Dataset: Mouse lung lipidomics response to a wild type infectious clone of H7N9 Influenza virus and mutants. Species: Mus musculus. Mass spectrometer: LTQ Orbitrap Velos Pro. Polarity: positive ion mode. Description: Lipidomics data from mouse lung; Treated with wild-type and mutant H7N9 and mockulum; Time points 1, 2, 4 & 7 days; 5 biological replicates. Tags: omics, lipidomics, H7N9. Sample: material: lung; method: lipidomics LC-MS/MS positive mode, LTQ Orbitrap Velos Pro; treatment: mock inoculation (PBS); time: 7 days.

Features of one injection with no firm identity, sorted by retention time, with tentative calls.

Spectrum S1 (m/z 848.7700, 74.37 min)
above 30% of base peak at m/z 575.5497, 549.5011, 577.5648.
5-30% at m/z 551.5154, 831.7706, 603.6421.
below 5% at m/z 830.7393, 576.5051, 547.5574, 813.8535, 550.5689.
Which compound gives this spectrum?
Ion formula probably C53H102NO6+.

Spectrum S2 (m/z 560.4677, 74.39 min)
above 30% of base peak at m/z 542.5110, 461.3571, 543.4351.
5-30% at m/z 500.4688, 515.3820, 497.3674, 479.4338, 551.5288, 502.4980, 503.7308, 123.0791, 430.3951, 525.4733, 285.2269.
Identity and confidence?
Ion formula probably C35H62NO4+.

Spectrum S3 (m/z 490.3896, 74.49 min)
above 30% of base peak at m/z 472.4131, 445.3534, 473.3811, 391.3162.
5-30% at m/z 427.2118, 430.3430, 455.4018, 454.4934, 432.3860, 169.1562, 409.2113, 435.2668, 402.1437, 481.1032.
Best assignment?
Ion formula probably C30H52NO4+. Some main peaks are unassigned, so the spectrum may be mixed.

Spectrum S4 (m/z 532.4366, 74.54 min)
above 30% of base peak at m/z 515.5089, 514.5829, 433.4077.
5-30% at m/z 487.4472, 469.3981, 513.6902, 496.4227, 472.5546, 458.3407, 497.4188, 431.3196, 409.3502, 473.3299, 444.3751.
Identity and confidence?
Ion formula probably C33H58NO4+. A better scan would help confirm this. Some main peaks are unassigned, so the spectrum may be mixed.

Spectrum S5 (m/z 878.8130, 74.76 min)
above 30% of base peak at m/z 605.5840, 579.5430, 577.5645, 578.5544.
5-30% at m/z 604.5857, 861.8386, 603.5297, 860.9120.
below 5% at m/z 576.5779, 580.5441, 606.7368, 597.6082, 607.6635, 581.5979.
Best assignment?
Composition C55H108NO6+; not identified further.

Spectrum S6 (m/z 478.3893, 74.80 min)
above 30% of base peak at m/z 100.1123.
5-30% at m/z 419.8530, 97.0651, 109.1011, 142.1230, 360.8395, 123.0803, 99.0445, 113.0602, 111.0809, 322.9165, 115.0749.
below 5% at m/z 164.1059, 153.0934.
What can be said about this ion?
Low-mass fragments fit 109.1011 C8H13+, 100.1123 C6H14N+, 97.0651 C6H9O+. Tentative formulas, best first: C29H52NO4+, score 0.81.

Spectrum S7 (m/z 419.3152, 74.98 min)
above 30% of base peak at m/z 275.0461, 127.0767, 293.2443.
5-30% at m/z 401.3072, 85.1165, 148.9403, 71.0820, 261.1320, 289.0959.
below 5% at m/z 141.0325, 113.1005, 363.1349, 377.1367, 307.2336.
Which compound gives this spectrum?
Ion formula probably C26H43O4+. Some main peaks are unassigned, so the spectrum may be mixed.

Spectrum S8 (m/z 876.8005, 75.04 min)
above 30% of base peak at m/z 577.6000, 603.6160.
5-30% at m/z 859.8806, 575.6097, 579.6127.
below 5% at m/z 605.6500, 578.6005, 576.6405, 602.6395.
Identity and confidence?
Ion formula probably C55H106NO6+. A better scan would help confirm this.

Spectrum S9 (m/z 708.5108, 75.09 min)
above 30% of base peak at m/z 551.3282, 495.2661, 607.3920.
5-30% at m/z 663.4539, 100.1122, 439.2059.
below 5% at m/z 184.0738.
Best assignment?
Low-mass fragments fit 100.1122 C6H14N+. Tentative formulas, best first: C44H71NO4P+, score 0.10.

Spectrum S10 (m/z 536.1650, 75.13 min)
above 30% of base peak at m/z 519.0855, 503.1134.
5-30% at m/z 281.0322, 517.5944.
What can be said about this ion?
Reads as siloxane background ion. A better scan would help confirm this. Estimated probability 0.93.

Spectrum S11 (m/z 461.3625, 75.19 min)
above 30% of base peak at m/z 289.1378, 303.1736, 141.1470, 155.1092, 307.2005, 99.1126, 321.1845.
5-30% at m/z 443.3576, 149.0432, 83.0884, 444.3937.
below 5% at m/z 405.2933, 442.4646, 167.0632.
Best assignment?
Composition C29H49O4+; not identified further. A better scan would help confirm this. Some main peaks are unassigned, so the spectrum may be mixed.

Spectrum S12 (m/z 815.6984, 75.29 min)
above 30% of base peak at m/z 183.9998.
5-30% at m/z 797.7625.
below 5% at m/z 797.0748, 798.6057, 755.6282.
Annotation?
Ion formula probably C47H96N2O6P+.

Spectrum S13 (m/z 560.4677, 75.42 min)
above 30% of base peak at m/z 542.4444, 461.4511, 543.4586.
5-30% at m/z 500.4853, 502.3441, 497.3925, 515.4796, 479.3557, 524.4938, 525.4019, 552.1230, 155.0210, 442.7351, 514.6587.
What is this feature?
Ion formula probably C35H62NO4+. A better scan would help confirm this. Some main peaks are unassigned, so the spectrum may be mixed.

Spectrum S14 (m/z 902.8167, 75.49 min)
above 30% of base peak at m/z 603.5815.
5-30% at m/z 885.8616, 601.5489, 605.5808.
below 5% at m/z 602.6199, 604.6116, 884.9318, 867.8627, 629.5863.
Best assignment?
Ion formula probably C57H108NO6+.

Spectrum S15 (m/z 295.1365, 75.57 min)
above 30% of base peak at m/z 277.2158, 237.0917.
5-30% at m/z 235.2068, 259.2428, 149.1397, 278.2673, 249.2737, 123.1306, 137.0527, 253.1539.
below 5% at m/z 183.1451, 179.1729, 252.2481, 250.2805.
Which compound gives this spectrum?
Reads as siloxane background ion. A better scan would help confirm this. Estimated probability 0.93.

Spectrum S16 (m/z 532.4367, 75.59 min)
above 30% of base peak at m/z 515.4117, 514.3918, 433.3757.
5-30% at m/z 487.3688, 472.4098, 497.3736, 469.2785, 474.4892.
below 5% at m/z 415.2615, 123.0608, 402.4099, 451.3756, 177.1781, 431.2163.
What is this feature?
Neutral losses: NH3 to 515.4117. Ion formula probably C33H58NO4+.

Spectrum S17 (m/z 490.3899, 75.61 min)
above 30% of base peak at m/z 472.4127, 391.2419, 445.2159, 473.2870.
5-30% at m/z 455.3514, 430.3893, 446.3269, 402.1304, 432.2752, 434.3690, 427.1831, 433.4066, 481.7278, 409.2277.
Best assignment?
Ion formula probably C30H52NO4+. Some main peaks are unassigned, so the spectrum may be mixed.

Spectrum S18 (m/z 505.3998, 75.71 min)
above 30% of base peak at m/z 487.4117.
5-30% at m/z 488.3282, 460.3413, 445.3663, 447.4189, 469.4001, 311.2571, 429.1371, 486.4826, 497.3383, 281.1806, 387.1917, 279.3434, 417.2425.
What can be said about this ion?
Neutral losses: C2H7N to 460.3413. Composition C30H53N2O4+; not identified further. A better scan would help confirm this. Some main peaks are unassigned, so the spectrum may be mixed.

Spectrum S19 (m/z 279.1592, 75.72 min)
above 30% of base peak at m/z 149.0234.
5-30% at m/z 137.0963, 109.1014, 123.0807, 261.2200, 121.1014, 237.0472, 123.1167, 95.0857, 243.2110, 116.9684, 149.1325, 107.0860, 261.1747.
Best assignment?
C16H23O4+; most likely C16H22O4 as [M+H]+. No structure assigned. Likely class: Benzene and substituted derivatives. Estimated probability 0.98.
Possible structures for C16H22O4 [M+H]+ (probability): Dibutyl phthalate, CCCCOC(=O)c1ccccc1C(=O)OCCCC (12%) | none of these (88%)

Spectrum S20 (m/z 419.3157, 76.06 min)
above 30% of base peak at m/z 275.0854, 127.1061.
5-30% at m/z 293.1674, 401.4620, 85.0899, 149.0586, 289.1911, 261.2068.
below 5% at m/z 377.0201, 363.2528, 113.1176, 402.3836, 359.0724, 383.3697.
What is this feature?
Ion formula probably C26H43O4+. Some main peaks are unassigned, so the spectrum may be mixed.

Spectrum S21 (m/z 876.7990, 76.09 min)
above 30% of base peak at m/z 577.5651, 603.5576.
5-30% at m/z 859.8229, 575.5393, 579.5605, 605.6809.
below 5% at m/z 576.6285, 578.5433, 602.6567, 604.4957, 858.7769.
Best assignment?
Composition C55H106NO6+; not identified further. A better scan would help confirm this.

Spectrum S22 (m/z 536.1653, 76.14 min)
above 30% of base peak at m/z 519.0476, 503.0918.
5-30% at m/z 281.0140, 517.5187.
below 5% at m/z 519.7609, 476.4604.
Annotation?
Reads as siloxane background ion. A better scan would help confirm this. Estimated probability 0.93.

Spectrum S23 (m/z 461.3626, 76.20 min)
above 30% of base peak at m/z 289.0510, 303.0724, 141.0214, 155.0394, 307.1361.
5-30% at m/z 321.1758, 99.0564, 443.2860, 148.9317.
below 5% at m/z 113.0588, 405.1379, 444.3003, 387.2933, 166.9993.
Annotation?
Composition C29H49O4+; not identified further. A better scan would help confirm this. Some main peaks are unassigned, so the spectrum may be mixed.

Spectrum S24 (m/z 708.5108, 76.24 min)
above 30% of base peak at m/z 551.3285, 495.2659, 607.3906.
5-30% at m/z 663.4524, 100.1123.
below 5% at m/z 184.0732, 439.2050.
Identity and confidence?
Neutral losses: C2H7N to 663.4524. Low-mass fragments fit 100.1123 C6H14N+. Tentative formulas, best first: C44H71NO4P+, score 0.13.

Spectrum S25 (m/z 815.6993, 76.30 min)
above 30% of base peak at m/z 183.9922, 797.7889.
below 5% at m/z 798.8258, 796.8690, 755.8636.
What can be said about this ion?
A weak lead: SM 42:1;O2, C47H95N2O6P, [M+H]+. Estimated probability 0.61.

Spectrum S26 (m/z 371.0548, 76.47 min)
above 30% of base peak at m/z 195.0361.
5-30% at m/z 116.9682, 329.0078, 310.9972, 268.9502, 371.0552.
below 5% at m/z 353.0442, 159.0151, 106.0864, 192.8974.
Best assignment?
Reads as metal adduct ion. Estimated probability 0.78.

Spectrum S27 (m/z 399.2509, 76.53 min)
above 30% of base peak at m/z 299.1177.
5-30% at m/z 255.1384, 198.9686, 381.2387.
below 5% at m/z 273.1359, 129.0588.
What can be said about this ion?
Composition C18H40O7P+; not identified further. A better scan would help confirm this. Some main peaks are unassigned, so the spectrum may be mixed.

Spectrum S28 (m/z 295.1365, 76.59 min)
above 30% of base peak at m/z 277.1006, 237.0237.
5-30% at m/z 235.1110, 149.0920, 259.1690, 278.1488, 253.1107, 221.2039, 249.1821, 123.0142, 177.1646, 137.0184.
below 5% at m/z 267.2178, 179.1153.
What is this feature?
Reads as siloxane background ion. A better scan would help confirm this. Estimated probability 0.93.

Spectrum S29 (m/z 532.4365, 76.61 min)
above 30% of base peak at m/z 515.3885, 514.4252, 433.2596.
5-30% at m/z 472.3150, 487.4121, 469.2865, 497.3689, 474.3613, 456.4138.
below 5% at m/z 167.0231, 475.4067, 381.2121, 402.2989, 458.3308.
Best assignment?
Neutral losses: H2O to 514.4252. Ion formula probably C33H58NO4+. Some main peaks are unassigned, so the spectrum may be mixed.
